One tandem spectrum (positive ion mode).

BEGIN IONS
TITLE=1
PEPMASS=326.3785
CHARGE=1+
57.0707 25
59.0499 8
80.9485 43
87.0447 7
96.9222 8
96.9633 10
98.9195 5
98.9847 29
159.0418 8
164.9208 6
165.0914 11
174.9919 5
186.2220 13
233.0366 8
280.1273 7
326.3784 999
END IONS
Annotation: Tentative composition C22H48N+. This scan alone may not settle the call. Retention 1.1 min. Collision energy 27.5.

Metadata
Source: Homo sapiens
Acquired on: Thermo Q Exactive Orbitrap
Study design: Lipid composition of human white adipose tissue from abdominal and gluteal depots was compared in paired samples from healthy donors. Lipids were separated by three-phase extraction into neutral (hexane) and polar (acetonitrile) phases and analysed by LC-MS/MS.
Clinical group: healthy
Extract: hexane phase (neutral lipids)
Material: adipose tissue
Sample: sample source: Abdominal WAT; extraction phase: HEX
Data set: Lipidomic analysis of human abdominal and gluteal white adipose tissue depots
